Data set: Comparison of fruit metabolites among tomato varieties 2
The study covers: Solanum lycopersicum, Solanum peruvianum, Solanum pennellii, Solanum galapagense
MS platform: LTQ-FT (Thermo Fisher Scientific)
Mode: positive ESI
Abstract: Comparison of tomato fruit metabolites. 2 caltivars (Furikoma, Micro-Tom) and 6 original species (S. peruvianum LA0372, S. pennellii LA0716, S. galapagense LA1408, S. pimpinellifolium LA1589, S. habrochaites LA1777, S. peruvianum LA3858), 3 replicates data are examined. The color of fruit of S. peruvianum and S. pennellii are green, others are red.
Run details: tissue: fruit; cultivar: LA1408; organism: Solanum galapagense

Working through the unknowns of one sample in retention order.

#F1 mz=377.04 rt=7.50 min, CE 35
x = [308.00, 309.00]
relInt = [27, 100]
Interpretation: Reads as inorganic or metal-containing ion. This scan alone may not settle the call. (p = 0.78)

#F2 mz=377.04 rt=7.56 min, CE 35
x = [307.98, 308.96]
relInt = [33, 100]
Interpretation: Reads as inorganic or metal-containing ion. This scan alone may not settle the call. (p = 0.78)

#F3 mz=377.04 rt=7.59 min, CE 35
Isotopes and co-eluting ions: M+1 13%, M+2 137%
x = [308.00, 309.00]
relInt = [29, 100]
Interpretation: Reads as inorganic or metal-containing ion. This scan alone may not settle the call. (p = 0.78)

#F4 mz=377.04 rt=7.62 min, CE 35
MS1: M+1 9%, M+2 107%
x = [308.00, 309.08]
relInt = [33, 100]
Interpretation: Reads as inorganic or metal-containing ion. This scan alone may not settle the call. (p = 0.78)

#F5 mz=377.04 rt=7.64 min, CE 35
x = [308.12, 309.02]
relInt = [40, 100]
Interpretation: Reads as inorganic or metal-containing ion. This scan alone may not settle the call. (p = 0.78)

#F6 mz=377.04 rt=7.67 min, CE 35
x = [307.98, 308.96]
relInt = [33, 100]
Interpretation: Reads as inorganic or metal-containing ion. This scan alone may not settle the call. (p = 0.78)

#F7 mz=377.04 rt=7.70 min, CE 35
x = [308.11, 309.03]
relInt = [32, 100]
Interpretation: Reads as inorganic or metal-containing ion. This scan alone may not settle the call. (p = 0.78)

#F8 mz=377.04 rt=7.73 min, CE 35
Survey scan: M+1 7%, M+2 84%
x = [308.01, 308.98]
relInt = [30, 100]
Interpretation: Reads as inorganic or metal-containing ion. This scan alone may not settle the call. (p = 0.78)

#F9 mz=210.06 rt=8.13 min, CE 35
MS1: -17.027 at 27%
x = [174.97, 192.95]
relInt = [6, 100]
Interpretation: Best ion formula, uncertain: C6H12NO7+. Another ion of the same compound would help confirm this.

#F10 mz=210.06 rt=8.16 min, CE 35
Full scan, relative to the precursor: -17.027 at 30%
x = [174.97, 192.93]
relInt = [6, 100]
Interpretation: Best ion formula, uncertain: C6H12NO7+. Another ion of the same compound would help confirm this.

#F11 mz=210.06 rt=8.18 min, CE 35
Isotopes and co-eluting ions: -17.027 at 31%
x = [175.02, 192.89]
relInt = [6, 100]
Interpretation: Best ion formula, uncertain: C6H12NO7+. Another ion of the same compound would help confirm this.

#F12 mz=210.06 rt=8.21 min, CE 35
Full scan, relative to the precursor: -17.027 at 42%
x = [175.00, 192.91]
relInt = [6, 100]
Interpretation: Best ion formula, uncertain: C6H12NO7+. Another ion of the same compound would help confirm this.

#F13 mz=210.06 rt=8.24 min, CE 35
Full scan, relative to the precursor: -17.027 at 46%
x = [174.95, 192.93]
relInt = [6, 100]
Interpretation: Best ion formula, uncertain: C6H12NO7+. Another ion of the same compound would help confirm this.

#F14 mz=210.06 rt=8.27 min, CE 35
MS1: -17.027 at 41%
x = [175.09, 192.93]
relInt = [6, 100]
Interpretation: Best ion formula, uncertain: C6H12NO7+. Another ion of the same compound would help confirm this.

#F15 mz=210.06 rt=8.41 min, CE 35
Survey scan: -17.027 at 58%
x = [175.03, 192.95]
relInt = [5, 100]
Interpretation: Best ion formula, uncertain: C6H12NO7+. Another ion of the same compound would help confirm this.
